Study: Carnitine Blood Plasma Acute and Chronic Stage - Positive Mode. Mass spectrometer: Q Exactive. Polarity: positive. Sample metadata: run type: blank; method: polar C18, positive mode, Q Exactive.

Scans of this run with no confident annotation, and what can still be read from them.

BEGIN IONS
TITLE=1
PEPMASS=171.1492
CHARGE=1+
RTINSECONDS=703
171.149 100 precursor
72.045 86 C3H6NO+ (loss of C6H13N)
89.071 74 C3H9N2O+ (loss of C6H10)
83.086 23 C6H11+ (loss of C3H8N2O)
55.055 16 C4H7+
113.108 11 C6H13N2+ (loss of C3H6O)
111.092 11 C6H11N2+ (loss of C3H8O)
154.134 10
100.112 5 C6H14N+ (loss of C3H5NO)
93.058 3
94.061 3
69.070 3
92.050 3
85.076 3
59.061 3
72.081 3
125.090 3
112.087 3
83.061 2
70.101 2
70.066 2
58.066 2
110.071 2
93.053 2
84.045 2
97.077 2
128.118 1
70.097 1
END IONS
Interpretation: Ion C9H19N2O+, likely [M+H]+ of C9H18N2O; structure open. Estimated probability 0.88.
Chance of each structure for C9H18N2O [M+H]+: 0.27 3-Cyclohexyl-1,1-dimethylurea, CN(C)C(=O)NC1CCCCC1 | 0.73 something else

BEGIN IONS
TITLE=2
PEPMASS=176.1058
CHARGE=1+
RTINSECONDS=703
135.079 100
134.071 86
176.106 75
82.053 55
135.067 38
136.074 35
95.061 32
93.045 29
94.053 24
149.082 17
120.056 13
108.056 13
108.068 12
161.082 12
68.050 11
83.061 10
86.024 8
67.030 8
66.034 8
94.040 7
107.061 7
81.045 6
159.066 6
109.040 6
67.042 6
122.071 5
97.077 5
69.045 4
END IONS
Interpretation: Low-mass fragments fit 134.071 C7H8N3+, 122.071 C6H8N3+, 120.056 C6H6N3+, 107.061 C6H7N2+, 68.050 C4H6N+, 66.034 C4H4N+.

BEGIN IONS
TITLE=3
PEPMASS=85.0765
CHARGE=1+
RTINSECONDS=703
85.076 100 precursor
68.050 26 C4H6N+ (loss of NH3)
58.066 22 C3H8N+ (loss of HCN)
57.045 2 C2H5N2+ (loss of C2H4)
56.050 1
END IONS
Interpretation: Ion C4H9N2+, likely [M+H]+ of C4H8N2; structure open. Estimated probability 0.71.
Chance of each structure for C4H8N2 [M+H]+: 0.11 4-aminobutanenitrile, N#CCCCN | 0.04 2-methylpropane-1,3-diimine, CC(C=N)C=N | 0.85 something else

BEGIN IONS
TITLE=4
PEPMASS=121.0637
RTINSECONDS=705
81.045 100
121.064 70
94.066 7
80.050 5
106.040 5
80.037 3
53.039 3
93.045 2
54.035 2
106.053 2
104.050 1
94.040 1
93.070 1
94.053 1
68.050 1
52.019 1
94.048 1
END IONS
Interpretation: Low-mass fragments fit 106.040 C5H4N3+, 81.045 C4H5N2+, 80.050 C5H6N+.

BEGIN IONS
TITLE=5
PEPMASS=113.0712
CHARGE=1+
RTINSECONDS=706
83.061 100 C4H7N2+ (loss of CH2O)
54.035 17 C3H4N+ (loss of C2H5NO)
70.066 14 C4H8N+ (loss of HNCO)
96.081 14
113.071 12 precursor
60.045 7 C2H6NO+ (loss of C3H3N)
95.061 5 C5H7N2+ (loss of H2O)
72.081 4
69.034 4
58.066 3
56.050 2
68.050 2
72.045 2
71.061 2
70.029 2
86.061 2
85.077 2
71.069 1
END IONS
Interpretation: Ion C5H9N2O+, likely [M+H]+ of C5H8N2O; structure open. Estimated probability 0.76.

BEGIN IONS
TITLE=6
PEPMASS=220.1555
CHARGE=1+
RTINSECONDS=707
137.082 100 C6H9N4+ (loss of C5H9N)
220.155 98 precursor
179.093 94
95.061 42 C5H7N2+
178.109 38 C8H12N5+ (loss of C3H6)
109.076 35 C6H9N2+
162.103 31 C9H12N3+ (loss of C2H6N2)
110.072 29 C5H8N3+
56.050 28 C3H6N+
112.087 28 C5H10N3+
161.082 28
111.092 28 C6H11N2+
203.129 27 C11H15N4+ (loss of NH3)
177.113 25
136.087 25 C7H10N3+ (loss of C4H8N2)
124.087 23 C6H10N3+ (loss of C5H8N2)
97.076 22 C5H9N2+
59.061 22 C2H7N2+
68.050 19 C4H6N+
179.129 19 C9H15N4+ (loss of C2H3N)
120.056 17 C6H6N3+
122.071 16 C6H8N3+ (loss of C5H10N2)
70.066 16 C4H8N+
138.103 15 C7H12N3+ (loss of C4H6N2)
82.066 15 C5H8N+
123.092 15 C7H11N2+ (loss of C4H7N3)
96.056 15 C4H6N3+
151.098 14 C7H11N4+ (loss of C4H7N)
END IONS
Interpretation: Tentative composition C11H18N5+. Estimated probability 0.52.

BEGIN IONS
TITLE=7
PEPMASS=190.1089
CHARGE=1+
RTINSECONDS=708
190.109 100 precursor
149.082 93 C7H9N4+ (loss of C2H3N)
67.030 71 C3H3N2+
150.090 32 C7H10N4+•
122.072 29 C6H8N3+ (loss of C3H4N2)
148.087 26 C8H10N3+ (loss of CH2N2)
110.072 26 C5H8N3+ (loss of C4H4N2)
80.050 26 C5H6N+
108.056 24 C5H6N3+ (loss of C4H6N2)
163.098 21 C8H11N4+ (loss of HCN)
173.082 21 C9H9N4+ (loss of NH3)
107.061 17 C6H7N2+ (loss of C3H5N3)
81.045 13 C4H5N2+
111.079 11
147.067 9 C7H7N4+ (loss of C2H5N)
95.061 8 C5H7N2+ (loss of C4H5N3)
124.087 8 C6H10N3+ (loss of C3H2N2)
83.061 7 C4H7N2+
68.050 7 C4H6N+
136.087 6 C7H10N3+ (loss of C2H2N2)
134.072 6 C7H8N3+ (loss of C2H4N2)
132.055 6 C7H6N3+ (loss of C2H6N2)
56.050 5 C3H6N+
148.074 5
135.067 5 C6H7N4+ (loss of C3H5N)
123.080 5
123.066 5 C5H7N4+ (loss of C4H5N)
66.034 5 C4H4N+
END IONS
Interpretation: Ion formula C9H12N5+; adduct and structure open. A better scan would help confirm this. Estimated probability 0.97.

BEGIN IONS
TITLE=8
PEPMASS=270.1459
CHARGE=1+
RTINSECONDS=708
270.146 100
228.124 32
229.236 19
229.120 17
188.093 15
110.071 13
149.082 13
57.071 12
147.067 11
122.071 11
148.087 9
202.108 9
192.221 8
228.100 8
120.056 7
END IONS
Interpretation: Mass differences fit C3H6 to 228.100. Low-mass fragments fit 148.087 C8H10N3+, 122.071 C6H8N3+, 120.056 C6H6N3+, 110.071 C5H8N3+, 57.071 C4H9+.

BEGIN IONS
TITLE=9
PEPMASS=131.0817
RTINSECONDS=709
72.081 100 C4H10N+ (loss of CHNO2)
85.076 92 C4H9N2+ (loss of CH2O2)
98.048 52
57.071 40 C4H9+ (loss of CH2N2O2)
58.074 38
73.085 35
74.097 35
85.048 32
104.050 26
86.097 25
89.071 22 C3H9N2O+ (loss of C2H2O)
50.003 19 C3N+ (loss of C2H11NO2)
END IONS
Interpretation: Ion C5H11N2O2+, likely [M+H]+ of C5H10N2O2; structure open. Estimated probability 0.80.

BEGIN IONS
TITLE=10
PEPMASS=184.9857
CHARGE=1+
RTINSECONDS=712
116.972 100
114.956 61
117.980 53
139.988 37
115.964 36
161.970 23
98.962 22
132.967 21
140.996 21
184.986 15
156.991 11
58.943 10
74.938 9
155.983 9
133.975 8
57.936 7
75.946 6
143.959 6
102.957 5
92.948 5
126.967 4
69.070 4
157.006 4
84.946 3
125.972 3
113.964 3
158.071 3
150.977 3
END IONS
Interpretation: Reads as inorganic or metal-containing ion. Estimated probability 0.80.

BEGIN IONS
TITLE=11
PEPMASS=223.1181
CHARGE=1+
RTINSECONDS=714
73.029 100 C3H5O2+
89.060 44 C4H9O2+
136.087 29
177.113 28 C8H17O4+ (loss of CH2O2)
97.076 22
112.087 19
223.118 18 precursor
111.092 12
124.087 11
70.066 10
164.118 10
68.050 9
95.061 9
111.056 9
85.076 9
195.123 9 C8H19O5+ (loss of CO)
110.072 8
83.061 8
157.987 7
84.081 7
114.103 7
139.098 6
109.102 6 C8H13+
109.076 6
110.079 6
95.086 6 C7H11+
149.023 6
123.092 6
END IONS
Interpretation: [M+H]+ of C9H18O6, probably 2-[2-[2-(2-hydroxyethoxy)ethoxy]ethoxy]ethyl formate, O=COCCOCCOCCOCCO. Estimated probability 0.74.
Chance of each structure for C9H18O6 [M+H]+: 0.74 2-[2-[2-(2-hydroxyethoxy)ethoxy]ethoxy]ethyl formate, O=COCCOCCOCCOCCO | 0.26 something else

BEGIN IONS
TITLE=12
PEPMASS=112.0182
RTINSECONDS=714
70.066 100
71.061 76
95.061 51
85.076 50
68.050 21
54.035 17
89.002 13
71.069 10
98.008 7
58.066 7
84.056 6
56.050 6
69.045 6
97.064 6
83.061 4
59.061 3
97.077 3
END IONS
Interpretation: Unassigned.

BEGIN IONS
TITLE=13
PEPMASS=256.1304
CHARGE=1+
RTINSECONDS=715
256.132 100 precursor
215.104 27 C10H11N6+ (loss of C2H3N)
110.072 23 C5H8N3+
81.045 15 C4H5N2+
57.071 15 C4H9+
214.110 15 C11H12N5+ (loss of CH2N2)
216.111 12
188.093 12 C9H10N5+ (loss of C3H4N2)
173.082 12 C9H9N4+ (loss of C3H5N3)
88.076 10
89.060 10
81.071 10 C6H9+
122.071 9 C6H8N3+
176.093 8 C8H10N5+ (loss of C4H4N2)
147.066 8 C7H7N4+
83.086 8 C6H11+
56.050 8 C3H6N+
214.218 7
70.066 7 C4H8N+
107.061 7 C6H7N2+
229.120 7 C11H13N6+ (loss of HCN)
199.052 7
60.045 6
67.055 6 C5H7+
END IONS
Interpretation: Tentative composition C12H14N7+. A better scan would help confirm this. Estimated probability 0.73.

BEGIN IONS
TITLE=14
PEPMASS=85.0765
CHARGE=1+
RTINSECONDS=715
85.076 100 precursor
68.050 24 C4H6N+ (loss of NH3)
58.066 20 C3H8N+ (loss of HCN)
57.045 2 C2H5N2+ (loss of C2H4)
56.050 2 C3H6N+ (loss of CH3N)
END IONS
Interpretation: Ion C4H9N2+, likely [M+H]+ of C4H8N2; structure open. Estimated probability 0.71.
Chance of each structure for C4H8N2 [M+H]+: 0.11 4-aminobutanenitrile, N#CCCCN | 0.04 2-methylpropane-1,3-diimine, CC(C=N)C=N | 0.85 something else

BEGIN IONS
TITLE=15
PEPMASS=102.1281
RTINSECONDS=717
102.128 100 precursor
74.097 20 C4H12N+ (loss of C2H4)
58.066 11 C3H8N+ (loss of C3H8)
56.050 6
72.081 4 C4H10N+ (loss of C2H6)
60.064 3
59.061 2
59.074 2
60.045 2
87.068 2
85.029 1
74.061 1
57.071 1 C4H9+ (loss of C2H7N)
84.081 1
60.058 1
84.045 1
END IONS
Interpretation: [M+H]+ of C6H15N, probably Triethylamine, CCN(CC)CC. Class: Organonitrogen compounds. Estimated probability 0.75.
Chance of each structure for C6H15N [M+H]+: 0.75 Triethylamine, CCN(CC)CC | 0.25 something else

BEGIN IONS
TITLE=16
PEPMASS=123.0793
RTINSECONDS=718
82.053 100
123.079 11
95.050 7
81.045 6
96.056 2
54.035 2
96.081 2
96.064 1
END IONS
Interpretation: Low-mass fragments fit 95.050 C6H7O+, 81.045 C4H5N2+.

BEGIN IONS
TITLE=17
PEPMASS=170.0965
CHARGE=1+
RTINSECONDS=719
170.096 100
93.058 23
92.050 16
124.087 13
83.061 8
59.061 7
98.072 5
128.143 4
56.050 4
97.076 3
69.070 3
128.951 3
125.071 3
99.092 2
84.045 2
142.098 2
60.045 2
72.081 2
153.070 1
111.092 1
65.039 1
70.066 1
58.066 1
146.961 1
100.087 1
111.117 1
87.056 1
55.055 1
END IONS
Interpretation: Ion formula C12H12N+; adduct and structure open. A better scan would help confirm this.

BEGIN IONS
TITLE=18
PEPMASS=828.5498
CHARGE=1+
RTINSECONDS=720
86.097 100 C5H12N+
645.484 86
146.982 79 C2H5NaO4P+
769.477 43 C43H71NaO8P+ (loss of C3H9N)
828.550 23 precursor
91.055 22 C7H7+
71.074 17
67.055 16 C5H7+
81.071 13 C6H9+
79.055 13 C6H7+
105.070 11 C8H9+
93.070 10 C7H9+
95.086 9 C7H11+
71.086 8 C5H11+
131.086 7 C10H11+
117.070 6 C9H9+
95.049 6 C6H7O+
119.086 5 C9H11+
109.101 5 C8H13+
623.497 5
69.070 4
145.101 4
124.999 3
129.070 2
85.102 2
107.086 2
65.039 2
478.329 1
END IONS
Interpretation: Ion C46H80NNaO8P+, likely [M+Na]+ of C46H80NO8P; structure open. Class: Glycerophospholipids. Estimated probability 0.82.

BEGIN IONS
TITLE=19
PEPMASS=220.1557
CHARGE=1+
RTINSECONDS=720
137.082 100 C6H9N4+ (loss of C5H9N)
179.093 96
220.156 89 precursor
95.061 48 C5H7N2+
178.109 44 C8H12N5+ (loss of C3H6)
161.082 43 C8H9N4+ (loss of C3H9N)
110.071 39 C5H8N3+
162.103 38 C9H12N3+ (loss of C2H6N2)
109.076 36 C6H9N2+
136.087 35 C7H10N3+ (loss of C4H8N2)
177.113 33
123.092 29 C7H11N2+ (loss of C4H7N3)
120.056 29 C6H6N3+
112.087 27 C5H10N3+
124.087 27 C6H10N3+ (loss of C5H8N2)
203.129 26 C11H15N4+ (loss of NH3)
83.061 24 C4H7N2+
56.050 22 C3H6N+
59.061 22 C2H7N2+
122.071 21 C6H8N3+ (loss of C5H10N2)
111.092 20 C6H11N2+
179.129 20 C9H15N4+ (loss of C2H3N)
151.098 14 C7H11N4+ (loss of C4H7N)
97.076 14 C5H9N2+
70.066 13 C4H8N+
98.072 13 C4H8N3+
68.050 12 C4H6N+
121.076 12 C7H9N2+ (loss of C4H9N3)
END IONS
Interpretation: Tentative composition C11H18N5+. Estimated probability 0.52.
